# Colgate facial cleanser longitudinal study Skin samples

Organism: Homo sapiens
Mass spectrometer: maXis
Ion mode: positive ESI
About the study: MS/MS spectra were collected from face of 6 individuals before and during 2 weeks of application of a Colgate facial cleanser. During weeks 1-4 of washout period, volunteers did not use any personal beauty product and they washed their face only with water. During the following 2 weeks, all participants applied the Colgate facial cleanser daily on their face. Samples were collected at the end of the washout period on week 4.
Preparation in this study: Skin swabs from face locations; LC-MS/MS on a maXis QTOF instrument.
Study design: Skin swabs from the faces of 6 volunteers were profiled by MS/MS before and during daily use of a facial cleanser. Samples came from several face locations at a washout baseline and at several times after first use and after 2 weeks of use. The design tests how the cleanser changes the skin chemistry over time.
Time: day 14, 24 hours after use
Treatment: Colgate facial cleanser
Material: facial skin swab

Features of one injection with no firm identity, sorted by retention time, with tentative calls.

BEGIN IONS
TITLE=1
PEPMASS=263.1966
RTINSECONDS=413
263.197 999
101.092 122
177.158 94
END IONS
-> Ion formula C15H28NaO2+; adduct and structure open. Another ion of the same compound would help confirm this.

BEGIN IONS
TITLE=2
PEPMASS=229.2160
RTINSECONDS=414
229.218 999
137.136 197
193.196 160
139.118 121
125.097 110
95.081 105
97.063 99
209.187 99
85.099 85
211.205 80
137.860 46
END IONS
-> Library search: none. No formula scored well. Neutral losses: H2O to 211.205, 2 H2O to 193.196.

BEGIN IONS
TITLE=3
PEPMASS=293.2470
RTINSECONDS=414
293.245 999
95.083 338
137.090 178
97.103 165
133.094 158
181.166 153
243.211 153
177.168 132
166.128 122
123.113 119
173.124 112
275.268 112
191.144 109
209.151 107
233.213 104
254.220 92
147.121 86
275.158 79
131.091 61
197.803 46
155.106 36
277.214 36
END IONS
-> Ion formula C19H33O2+; adduct and structure open. This scan alone may not settle the call.

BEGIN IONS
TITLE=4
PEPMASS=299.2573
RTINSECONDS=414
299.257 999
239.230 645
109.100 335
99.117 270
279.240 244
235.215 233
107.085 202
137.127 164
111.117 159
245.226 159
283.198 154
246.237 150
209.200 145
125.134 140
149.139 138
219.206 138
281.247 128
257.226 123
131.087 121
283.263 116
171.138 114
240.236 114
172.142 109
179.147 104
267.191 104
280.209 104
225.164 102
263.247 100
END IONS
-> Ion formula probably C18H35O3+. Some main peaks are unassigned, so the spectrum may be mixed.

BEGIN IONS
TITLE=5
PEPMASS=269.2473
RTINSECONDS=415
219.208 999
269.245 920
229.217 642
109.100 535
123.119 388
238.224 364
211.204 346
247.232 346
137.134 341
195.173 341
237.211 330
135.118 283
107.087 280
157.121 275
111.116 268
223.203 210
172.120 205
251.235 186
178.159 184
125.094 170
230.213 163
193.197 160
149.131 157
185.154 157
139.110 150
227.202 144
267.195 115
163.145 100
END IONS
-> C17H33O2+; most likely C17H32O2 as [M+H]+. No structure assigned.

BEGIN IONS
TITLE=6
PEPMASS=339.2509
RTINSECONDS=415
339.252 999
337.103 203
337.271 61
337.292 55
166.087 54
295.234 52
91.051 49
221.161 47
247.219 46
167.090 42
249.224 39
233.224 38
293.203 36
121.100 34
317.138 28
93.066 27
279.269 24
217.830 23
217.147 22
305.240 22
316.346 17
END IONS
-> Ion formula C20H35O4+; adduct and structure open. This scan alone may not settle the call.

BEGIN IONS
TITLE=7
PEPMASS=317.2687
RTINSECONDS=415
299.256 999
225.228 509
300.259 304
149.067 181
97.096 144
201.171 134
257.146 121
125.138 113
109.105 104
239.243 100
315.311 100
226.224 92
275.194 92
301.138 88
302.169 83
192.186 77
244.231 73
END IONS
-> C18H37O4+; most likely C18H36O4 as [M+H]+. No structure assigned. Some main peaks are unassigned, so the spectrum may be mixed.

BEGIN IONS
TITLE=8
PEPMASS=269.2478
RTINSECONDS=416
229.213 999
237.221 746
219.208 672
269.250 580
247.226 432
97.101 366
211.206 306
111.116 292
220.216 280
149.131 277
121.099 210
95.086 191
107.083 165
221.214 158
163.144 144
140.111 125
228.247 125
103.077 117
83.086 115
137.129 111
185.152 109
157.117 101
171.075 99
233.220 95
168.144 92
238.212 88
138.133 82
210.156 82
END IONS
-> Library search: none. No formula scored well. Neutral losses: CH4O to 237.221. By mass alone: 111.116 C8H15+, 97.101 C7H13+, 95.086 C7H11+, 83.086 C6H11+.

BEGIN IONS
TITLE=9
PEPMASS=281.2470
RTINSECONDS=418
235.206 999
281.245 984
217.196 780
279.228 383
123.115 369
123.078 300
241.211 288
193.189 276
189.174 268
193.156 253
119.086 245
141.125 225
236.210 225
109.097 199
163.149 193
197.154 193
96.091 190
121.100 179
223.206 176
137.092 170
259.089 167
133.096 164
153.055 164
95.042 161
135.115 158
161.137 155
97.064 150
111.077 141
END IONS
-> Ion formula C18H33O2+; adduct and structure open.

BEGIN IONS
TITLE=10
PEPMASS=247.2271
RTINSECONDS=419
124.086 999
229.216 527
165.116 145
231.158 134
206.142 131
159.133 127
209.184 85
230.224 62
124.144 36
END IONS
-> Ion formula probably C14H31O3+. This scan alone may not settle the call. Some main peaks are unassigned, so the spectrum may be mixed.

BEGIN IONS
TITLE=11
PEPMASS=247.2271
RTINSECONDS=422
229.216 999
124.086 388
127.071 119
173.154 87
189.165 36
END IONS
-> Ion formula probably C14H31O3+. This scan alone may not settle the call. Confidence 0.77.
Peak assignments: m/z 229.216 C14H29O2+ (loss of H2O) | m/z 173.154 C10H21O2+ (loss of C4H10O)

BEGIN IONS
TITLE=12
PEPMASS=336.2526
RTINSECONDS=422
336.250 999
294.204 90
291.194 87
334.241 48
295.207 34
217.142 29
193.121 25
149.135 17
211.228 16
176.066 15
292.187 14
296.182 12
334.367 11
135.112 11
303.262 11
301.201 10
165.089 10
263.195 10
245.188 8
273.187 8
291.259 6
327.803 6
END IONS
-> Ion formula probably C20H34NO3+. This scan alone may not settle the call.

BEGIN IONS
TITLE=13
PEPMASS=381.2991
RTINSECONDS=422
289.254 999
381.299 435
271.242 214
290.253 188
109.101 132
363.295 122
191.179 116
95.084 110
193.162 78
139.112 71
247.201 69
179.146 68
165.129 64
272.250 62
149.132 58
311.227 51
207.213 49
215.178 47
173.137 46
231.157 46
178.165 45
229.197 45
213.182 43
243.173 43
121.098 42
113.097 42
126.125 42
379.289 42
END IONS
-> Tentatively the lipid MG 20:3 (C23H40O4, [M+H]+). This scan alone may not settle the call. Confidence 0.54.
Peak assignments: m/z 381.299 precursor | m/z 289.254 C20H33O+ (loss of C3H8O3) | m/z 271.242 C20H31+ (loss of C3H10O4) | m/z 231.157 C12H23O4+ (loss of C11H18) | m/z 191.179 C14H23+ (loss of C9H18O4) | m/z 149.132 C11H17+ | m/z 139.112 C9H15O+ | m/z 109.101 C8H13+

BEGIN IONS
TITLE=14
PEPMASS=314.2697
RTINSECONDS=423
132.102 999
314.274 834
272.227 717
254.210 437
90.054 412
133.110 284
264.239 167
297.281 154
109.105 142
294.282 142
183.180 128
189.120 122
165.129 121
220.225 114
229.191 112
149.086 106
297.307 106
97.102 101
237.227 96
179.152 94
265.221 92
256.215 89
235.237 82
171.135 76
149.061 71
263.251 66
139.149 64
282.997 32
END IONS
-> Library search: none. No formula scored well. By mass alone: 139.149 C10H19+, 97.102 C7H13+, 90.054 C3H8NO2+.

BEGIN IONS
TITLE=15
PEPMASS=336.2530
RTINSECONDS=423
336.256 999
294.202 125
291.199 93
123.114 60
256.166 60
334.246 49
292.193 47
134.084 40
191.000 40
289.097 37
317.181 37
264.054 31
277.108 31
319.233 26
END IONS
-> Ion formula probably C20H34NO3+. This scan alone may not settle the call.

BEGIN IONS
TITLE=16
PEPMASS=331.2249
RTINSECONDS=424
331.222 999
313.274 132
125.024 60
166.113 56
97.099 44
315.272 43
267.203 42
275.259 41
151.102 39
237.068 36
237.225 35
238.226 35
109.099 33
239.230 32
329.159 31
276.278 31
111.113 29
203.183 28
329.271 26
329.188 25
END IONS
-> Ion formula probably C19H32NaO3+. Another ion of the same compound would help confirm this.

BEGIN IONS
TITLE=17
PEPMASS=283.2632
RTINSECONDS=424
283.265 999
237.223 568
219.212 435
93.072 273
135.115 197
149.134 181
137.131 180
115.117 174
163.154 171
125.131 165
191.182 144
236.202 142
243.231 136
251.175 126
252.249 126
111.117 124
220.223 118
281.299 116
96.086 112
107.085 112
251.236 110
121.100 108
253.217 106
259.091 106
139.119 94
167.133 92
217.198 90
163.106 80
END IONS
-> Ion formula C18H35O2+; adduct and structure open.

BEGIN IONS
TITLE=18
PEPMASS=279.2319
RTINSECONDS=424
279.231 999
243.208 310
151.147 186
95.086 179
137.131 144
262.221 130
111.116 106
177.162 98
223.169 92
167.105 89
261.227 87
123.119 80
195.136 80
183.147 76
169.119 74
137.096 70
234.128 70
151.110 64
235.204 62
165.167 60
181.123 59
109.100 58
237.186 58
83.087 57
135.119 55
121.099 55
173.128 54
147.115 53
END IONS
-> Ion formula C18H31O2+; adduct and structure open.

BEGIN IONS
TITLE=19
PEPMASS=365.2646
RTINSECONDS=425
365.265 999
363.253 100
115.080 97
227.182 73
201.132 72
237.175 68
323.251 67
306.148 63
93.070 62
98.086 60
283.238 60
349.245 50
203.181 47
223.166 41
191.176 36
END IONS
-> Ion formula probably C22H37O4+. This scan alone may not settle the call.
